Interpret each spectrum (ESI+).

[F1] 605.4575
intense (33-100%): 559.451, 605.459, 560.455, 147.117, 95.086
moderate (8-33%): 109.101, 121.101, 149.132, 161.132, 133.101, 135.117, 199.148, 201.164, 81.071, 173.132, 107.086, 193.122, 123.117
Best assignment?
Ion formula probably C40H61O4+. Confidence 0.59. RT = 6.2 min.
Peak assignments: 81.071 = C6H9+; 95.086 = C7H11+; 107.086 = C8H11+; 109.101 = C8H13+; 123.117 = C9H15+; 135.117 = C10H15+; 147.117 = C11H15+; 149.132 = C11H17+; 161.132 = C12H17+; 173.132 = C13H17+; 193.122 = C12H17O2+; 199.148 = C15H19+; 201.164 = C15H21+; 559.451 = C39H59O2+ (CH2O2 lost); 605.459 = precursor

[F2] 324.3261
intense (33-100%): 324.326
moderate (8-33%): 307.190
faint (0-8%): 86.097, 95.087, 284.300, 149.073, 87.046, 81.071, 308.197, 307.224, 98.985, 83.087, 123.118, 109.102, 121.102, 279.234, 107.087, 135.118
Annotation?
By mass alone: 123.118 C9H15+, 109.102 C8H13+, 86.097 C5H12N+, 81.071 C6H9+. Often a marker: 86.097 (leucine or isoleucine immonium); isomers are possible. RT = 6.2 min

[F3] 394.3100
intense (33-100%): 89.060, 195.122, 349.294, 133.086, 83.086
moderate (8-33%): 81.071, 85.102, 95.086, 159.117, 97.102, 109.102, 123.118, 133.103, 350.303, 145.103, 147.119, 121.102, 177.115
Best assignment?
Ion formula probably C27H40NO+. This scan alone may not settle the call. Some main peaks are unassigned, so the spectrum may be mixed. RT = 6.2 min

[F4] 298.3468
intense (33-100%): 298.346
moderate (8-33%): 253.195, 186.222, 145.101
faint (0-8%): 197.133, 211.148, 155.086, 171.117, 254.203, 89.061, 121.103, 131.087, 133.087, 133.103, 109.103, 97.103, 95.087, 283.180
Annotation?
The ion is C20H44N+. This scan alone may not settle the call. RT = 6.2 min

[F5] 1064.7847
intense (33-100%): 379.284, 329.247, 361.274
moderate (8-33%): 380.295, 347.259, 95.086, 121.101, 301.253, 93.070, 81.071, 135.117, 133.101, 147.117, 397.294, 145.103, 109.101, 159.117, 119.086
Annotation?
By mass alone: 159.117 C12H15+, 147.117 C11H15+, 135.117 C10H15+, 119.086 C9H11+, 109.101 C8H13+, 95.086 C7H11+, 93.070 C7H9+, 81.071 C6H9+. RT = 6.2 min

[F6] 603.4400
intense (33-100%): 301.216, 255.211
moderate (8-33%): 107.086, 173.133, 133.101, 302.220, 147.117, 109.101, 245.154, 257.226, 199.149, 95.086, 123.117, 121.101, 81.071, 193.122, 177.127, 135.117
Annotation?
By mass alone: 173.133 C13H17+, 147.117 C11H15+, 135.117 C10H15+, 123.117 C9H15+, 109.101 C8H13+, 107.086 C8H11+, 95.086 C7H11+, 81.071 C6H9+. RT = 6.2 min

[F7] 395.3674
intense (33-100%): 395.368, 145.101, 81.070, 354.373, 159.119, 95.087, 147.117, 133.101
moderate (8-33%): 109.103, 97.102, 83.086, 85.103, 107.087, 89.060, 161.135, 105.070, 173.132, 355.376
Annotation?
Ion formula probably C29H47+. This scan alone may not settle the call. RT = 6.3 min

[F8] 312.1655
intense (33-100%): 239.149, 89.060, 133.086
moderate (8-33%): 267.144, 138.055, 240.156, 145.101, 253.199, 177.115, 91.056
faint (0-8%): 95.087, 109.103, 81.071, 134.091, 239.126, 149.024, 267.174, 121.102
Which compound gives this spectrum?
Formula candidates: C12H26NO8+ (64% of fragment height). Assuming C12H26NO8+: main product ions: 267.144 C11H23O7+, 239.149 C10H23O6+, 149.024 C8H5O3+, 145.101 C11H13+, 89.060 C4H9O2+. Mass differences fit CH3NO to 267.144. RT = 6.3 min

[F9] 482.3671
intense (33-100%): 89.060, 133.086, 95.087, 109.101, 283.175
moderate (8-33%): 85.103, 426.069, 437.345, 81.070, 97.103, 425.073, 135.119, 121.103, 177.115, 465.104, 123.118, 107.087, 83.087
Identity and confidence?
Ion formula probably C24H52NO8+. This scan alone may not settle the call. Confidence 0.70. RT = 6.3 min.
Chance of each structure for C24H48O8 [M+NH4]+: CCCCCCCCCCCC(=O)OCCOCCOCCOCCOCCOCCO (22%); none of these (78%)
Peak assignments: 81.070 = C6H9+; 89.060 = C4H9O2+; 109.101 = C8H13+; 177.115 = C11H15NO+•; 283.175 = C12H27O7+; 437.345 = C23H49O7+ (CH3NO lost)

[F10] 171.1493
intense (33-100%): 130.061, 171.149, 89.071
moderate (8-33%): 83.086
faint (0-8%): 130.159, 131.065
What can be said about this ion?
Likely formula C9H18N2O ([M+H]+, ion C9H19N2O+). RT = 6.3 min

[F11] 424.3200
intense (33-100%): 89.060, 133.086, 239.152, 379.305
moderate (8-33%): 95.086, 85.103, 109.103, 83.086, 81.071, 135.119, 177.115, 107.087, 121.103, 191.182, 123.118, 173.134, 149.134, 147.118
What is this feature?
By mass alone: 147.118 C11H15+, 95.086 C7H11+, 89.060 C4H9O2+, 83.086 C6H11+. Often a marker: 89.060 (polyethylene glycol unit); isomers are possible. RT = 6.3 min

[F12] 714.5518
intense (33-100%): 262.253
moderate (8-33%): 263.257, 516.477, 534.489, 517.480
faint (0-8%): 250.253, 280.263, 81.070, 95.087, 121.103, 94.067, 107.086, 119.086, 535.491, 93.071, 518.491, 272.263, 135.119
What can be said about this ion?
Tentatively the lipid HexCer 34:2;O3 (C40H75NO9, [M+H]+). Confidence 0.51. RT = 6.3 min.
Peak assignments: 81.070 = C6H9+; 107.086 = C8H11+; 119.086 = C9H11+; 250.253 = C17H32N+; 262.253 = C18H32N+; 280.263 = C18H34NO+; 516.477 = C34H62NO2+; 518.491 = C34H64NO2+; 534.489 = C34H64NO3+

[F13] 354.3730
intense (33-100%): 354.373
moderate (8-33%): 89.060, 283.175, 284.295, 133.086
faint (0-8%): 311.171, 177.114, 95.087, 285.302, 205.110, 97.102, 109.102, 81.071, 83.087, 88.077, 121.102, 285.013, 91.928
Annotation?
The ion is C23H48NO+. RT = 6.3 min

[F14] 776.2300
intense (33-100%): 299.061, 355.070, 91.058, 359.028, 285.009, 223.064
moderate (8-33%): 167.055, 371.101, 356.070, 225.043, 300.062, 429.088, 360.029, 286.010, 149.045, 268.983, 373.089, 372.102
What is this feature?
Likely siloxane background ion. Confidence 0.95. RT = 6.3 min

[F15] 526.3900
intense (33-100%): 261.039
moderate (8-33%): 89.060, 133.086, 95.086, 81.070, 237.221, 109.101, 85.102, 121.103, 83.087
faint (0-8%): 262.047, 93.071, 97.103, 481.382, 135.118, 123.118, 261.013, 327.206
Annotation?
By mass alone: 109.101 C8H13+, 95.086 C7H11+, 89.060 C4H9O2+, 85.102 C6H13+, 81.070 C6H9+. Often a marker: 89.060 (polyethylene glycol unit); isomers are possible. RT = 6.4 min

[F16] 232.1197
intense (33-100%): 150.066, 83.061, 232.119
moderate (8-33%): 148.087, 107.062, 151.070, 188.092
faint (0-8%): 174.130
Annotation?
Likely formula C11H13N5O ([M+H]+, ion C11H14N5O+). This scan alone may not settle the call. Confidence 0.78. RT = 6.4 min.
Peak assignments: 83.061 = C4H7N2+; 148.087 = C8H10N3+ (C3H4N2O lost); 150.066 = C7H8N3O+ (C4H6N2 lost); 188.092 = C9H10N5+ (C2H4O lost); 232.119 = precursor

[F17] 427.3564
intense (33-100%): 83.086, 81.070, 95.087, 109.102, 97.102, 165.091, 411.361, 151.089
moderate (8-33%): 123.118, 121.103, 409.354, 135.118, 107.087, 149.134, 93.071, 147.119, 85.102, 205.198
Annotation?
By mass alone: 109.102 C8H13+, 97.102 C7H13+, 85.102 C6H13+, 83.086 C6H11+, 81.070 C6H9+. RT = 6.4 min

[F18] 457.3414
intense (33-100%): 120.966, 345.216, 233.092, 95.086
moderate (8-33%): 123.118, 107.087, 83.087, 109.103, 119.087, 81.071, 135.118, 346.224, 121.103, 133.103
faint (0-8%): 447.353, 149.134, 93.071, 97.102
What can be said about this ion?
By mass alone: 123.118 C9H15+, 97.102 C7H13+, 95.086 C7H11+, 81.071 C6H9+. RT = 6.4 min

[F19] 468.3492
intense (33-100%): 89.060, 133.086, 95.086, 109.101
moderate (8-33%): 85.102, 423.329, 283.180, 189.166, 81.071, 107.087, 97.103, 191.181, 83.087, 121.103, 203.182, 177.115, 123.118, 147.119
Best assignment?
Likely formula C23H46O8 ([M+NH4]+, ion C23H50NO8+). Confidence 0.81. RT = 6.4 min.
Peak assignments: 81.071 = C6H9+; 85.102 = C6H13+; 89.060 = C4H9O2+; 95.086 = C7H11+; 109.101 = C8H13+; 177.115 = C11H15NO+•; 423.329 = C22H47O7+ (CH3NO lost)

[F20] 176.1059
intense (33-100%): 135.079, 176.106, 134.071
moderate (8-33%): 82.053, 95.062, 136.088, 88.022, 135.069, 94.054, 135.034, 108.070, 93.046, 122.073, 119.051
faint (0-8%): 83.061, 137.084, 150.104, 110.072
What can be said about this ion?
Ion formula probably C11H14NO+. This scan alone may not settle the call. RT = 6.5 min

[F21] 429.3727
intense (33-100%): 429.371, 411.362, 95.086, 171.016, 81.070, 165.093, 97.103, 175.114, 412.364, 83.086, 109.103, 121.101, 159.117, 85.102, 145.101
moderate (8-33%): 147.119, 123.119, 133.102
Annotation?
The ion is C29H49O2+. This scan alone may not settle the call. RT = 6.5 min

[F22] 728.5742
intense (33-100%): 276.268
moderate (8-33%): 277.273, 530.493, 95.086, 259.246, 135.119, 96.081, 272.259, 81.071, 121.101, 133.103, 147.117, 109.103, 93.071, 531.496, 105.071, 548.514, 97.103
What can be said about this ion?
By mass alone: 147.117 C11H15+, 96.081 C6H10N+, 95.086 C7H11+. RT = 6.5 min

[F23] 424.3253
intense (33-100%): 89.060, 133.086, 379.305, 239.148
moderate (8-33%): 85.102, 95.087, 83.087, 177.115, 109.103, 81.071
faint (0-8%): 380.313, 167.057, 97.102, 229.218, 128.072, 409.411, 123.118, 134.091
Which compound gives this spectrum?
Mass differences fit CH3NO to 379.305. By mass alone: 97.102 C7H13+, 95.087 C7H11+, 89.060 C4H9O2+, 85.102 C6H13+. Often a marker: 89.060 (polyethylene glycol unit); isomers are possible. RT = 6.5 min

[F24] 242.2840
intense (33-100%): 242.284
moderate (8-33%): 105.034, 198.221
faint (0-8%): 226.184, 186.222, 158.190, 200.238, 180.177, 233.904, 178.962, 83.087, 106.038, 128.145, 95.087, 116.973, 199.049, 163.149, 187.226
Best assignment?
The ion is C16H36N+. This scan alone may not settle the call. RT = 6.5 min

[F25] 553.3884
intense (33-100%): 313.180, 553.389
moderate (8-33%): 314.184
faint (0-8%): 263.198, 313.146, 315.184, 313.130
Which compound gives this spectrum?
Likely formula C30H58O5S ([M+Na]+, ion C30H58NaO5S+). Confidence 0.71. RT = 6.5 min.
Chance of each structure for C30H58O5S [M+Na]+: Didodecyl 3,3'-sulphinylbispropionate, CCCCCCCCCCCCOC(=O)CC[S+]([O-])CCC(=O)OCCCCCCCCCCCC (37%); none of these (63%)
Peak assignments: 263.198 = C15H28NaO2+; 313.146 = C14H26NaO4S+; 313.180 = C15H30NaO3S+; 553.389 = precursor

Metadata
Organism listed for the study: Homo sapiens
Acquired on: Q Exactive
Preparation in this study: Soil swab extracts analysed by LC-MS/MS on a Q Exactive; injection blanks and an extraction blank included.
Run details: time: 0 days since placement; material: soil beneath corpse left hip; setting: pine forest; health: pre rupture; treatment: corpse decomposition
Project: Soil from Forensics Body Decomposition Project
